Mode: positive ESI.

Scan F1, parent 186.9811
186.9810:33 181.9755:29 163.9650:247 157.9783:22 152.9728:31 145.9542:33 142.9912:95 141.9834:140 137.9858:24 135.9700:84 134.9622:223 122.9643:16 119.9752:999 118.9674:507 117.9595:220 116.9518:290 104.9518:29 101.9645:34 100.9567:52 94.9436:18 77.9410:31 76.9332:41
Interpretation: Reads as inorganic or metal-containing ion. Confidence 0.80. Retention 0.7 min.

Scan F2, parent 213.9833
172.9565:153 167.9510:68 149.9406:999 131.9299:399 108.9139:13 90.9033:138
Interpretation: Reads as inorganic or metal-containing ion. Confidence 0.80. Retention 0.8 min.

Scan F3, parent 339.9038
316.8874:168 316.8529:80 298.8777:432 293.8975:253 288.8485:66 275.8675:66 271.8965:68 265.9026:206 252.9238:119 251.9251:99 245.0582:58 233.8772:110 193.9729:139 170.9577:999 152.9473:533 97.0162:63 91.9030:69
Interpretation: Reads as inorganic or metal-containing ion. Confidence 0.80. Retention 0.8 min.

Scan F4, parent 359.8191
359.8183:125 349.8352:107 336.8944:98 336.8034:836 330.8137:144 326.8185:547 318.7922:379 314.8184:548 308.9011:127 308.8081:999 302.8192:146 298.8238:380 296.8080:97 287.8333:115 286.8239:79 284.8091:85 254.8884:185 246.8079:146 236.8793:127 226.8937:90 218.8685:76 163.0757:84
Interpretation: Reads as inorganic or metal-containing ion. Confidence 0.80. Retention 0.8 min.

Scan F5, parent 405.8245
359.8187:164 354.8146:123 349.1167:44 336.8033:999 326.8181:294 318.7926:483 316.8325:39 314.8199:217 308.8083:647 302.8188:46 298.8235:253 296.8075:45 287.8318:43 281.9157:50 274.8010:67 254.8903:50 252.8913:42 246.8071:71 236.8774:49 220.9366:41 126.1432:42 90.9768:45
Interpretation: Reads as inorganic or metal-containing ion. Confidence 0.80. Retention 0.8 min.

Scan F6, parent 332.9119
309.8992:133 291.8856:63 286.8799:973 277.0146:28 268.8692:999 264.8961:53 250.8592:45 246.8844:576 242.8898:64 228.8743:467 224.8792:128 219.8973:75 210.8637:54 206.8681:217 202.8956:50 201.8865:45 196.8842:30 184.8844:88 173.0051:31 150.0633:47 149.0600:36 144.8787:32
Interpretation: Reads as inorganic or metal-containing ion. Confidence 0.80. Retention 0.8 min.

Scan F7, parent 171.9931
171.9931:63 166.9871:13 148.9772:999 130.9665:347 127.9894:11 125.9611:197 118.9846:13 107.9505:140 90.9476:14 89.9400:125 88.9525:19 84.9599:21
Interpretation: Reads as inorganic or metal-containing ion. Confidence 0.80. Retention 0.9 min.

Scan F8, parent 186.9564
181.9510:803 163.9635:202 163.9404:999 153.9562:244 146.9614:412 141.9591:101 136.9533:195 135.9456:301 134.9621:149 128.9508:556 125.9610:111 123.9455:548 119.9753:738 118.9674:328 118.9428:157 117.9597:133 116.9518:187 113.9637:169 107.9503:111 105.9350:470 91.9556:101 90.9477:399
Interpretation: Reads as inorganic or metal-containing ion. Confidence 0.80. Retention 1.1 min.

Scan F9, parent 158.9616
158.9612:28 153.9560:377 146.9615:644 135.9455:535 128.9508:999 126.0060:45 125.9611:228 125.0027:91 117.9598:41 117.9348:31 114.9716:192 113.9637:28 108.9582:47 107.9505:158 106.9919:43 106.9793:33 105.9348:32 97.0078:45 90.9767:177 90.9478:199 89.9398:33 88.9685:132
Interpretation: Reads as inorganic or metal-containing ion. Confidence 0.80. Retention 1.9 min.

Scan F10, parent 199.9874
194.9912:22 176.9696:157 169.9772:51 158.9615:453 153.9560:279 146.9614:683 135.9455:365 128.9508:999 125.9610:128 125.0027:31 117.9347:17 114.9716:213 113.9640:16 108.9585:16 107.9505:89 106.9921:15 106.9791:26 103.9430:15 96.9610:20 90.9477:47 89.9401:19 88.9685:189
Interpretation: Reads as inorganic or metal-containing ion. Confidence 0.80. Retention 1.9 min.

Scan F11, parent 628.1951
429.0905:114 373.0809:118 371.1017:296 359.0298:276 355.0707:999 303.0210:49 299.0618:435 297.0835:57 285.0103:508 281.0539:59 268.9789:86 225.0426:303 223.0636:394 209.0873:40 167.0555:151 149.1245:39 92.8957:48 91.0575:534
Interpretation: Reads as siloxane background ion. Confidence 0.95. Retention 5.4 min.

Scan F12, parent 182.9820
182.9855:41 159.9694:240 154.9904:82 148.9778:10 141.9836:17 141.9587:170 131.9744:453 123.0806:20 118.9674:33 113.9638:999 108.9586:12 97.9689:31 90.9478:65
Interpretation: Reads as inorganic or metal-containing ion. Confidence 0.80. Retention 5.5 min.

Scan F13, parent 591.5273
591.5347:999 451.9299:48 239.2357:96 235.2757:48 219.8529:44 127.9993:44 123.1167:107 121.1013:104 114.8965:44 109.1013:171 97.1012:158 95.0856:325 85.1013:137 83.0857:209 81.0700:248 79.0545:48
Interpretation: Ranked ion formulas (unconfirmed): C38H72O2P+, score 0.88. Retention 5.5 min.

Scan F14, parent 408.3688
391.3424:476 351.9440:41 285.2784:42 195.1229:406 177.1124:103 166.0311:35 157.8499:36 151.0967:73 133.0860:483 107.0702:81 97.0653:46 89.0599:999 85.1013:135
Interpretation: [M+NH4]+ of C22H46O5; a weak lead is 2-[2-[2-(2-tetradecoxyethoxy)ethoxy]ethoxy]ethanol, CCCCCCCCCCCCCCOCCOCCOCCOCCO or something close to it. Likely class: Organooxygen compounds. Confidence 0.68. Retention 5.7 min.
Candidates for C22H46O5 [M+NH4]+, with the chance of each: 2-[2-[2-(2-tetradecoxyethoxy)ethoxy]ethoxy]ethanol, CCCCCCCCCCCCCCOCCOCCOCCOCCO 68% | not listed 32%
Annotated peaks: 391.3424 = C22H47O5+ (loss of NH3) | 195.1229 = C8H19O5+ | 151.0967 = C6H15O4+ | 107.0702 = C4H11O3+ | 97.0653 = C6H9O+ | 85.1013 = C6H13+

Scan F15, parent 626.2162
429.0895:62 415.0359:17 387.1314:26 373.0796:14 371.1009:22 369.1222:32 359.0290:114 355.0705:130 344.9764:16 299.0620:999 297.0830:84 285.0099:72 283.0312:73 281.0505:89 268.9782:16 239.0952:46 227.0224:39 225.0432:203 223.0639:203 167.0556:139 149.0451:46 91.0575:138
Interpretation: Reads as siloxane background ion. Confidence 0.95. Retention 6.0 min.

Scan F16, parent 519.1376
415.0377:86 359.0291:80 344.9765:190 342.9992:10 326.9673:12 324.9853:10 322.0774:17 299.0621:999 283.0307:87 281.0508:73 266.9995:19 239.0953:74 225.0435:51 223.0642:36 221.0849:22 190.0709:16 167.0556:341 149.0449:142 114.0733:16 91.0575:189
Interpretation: Reads as siloxane background ion. Confidence 0.95. Retention 6.2 min.

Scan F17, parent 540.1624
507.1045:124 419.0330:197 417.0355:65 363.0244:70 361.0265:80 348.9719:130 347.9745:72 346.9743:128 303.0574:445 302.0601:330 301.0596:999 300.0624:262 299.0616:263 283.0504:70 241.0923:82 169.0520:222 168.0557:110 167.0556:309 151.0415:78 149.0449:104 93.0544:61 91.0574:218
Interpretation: Unknown. Retention 6.2 min.

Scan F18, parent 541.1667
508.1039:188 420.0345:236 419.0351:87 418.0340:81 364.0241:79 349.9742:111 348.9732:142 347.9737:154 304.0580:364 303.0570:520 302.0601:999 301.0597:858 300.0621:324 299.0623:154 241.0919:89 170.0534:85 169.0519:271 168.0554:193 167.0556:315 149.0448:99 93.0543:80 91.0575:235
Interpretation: Unassigned. Retention 6.3 min.

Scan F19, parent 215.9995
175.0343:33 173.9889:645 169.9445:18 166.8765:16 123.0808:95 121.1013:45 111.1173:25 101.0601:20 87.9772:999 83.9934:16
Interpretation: Neutral losses: C2H2O to 173.9889. Retention 6.4 min.

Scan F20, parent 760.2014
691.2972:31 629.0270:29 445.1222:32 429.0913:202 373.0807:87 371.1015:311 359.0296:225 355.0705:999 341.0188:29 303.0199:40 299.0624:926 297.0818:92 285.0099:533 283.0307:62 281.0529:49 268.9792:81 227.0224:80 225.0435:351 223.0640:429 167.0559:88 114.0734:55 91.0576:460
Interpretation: Reads as siloxane background ion. Confidence 0.95. Retention 6.4 min.

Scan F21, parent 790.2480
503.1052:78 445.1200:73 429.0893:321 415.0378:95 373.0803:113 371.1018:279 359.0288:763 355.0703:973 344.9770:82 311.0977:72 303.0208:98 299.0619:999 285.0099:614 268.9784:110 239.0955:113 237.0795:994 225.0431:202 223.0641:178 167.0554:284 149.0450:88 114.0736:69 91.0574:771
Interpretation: Reads as siloxane background ion. Confidence 0.95. Retention 6.4 min.

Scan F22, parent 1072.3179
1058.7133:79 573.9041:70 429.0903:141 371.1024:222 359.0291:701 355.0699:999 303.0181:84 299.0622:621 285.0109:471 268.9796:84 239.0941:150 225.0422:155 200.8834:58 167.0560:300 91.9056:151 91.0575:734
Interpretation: Reads as siloxane background ion. Confidence 0.95. Retention 6.6 min.

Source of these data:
Instrument: Q Exactive
Run type: blank
Dataset: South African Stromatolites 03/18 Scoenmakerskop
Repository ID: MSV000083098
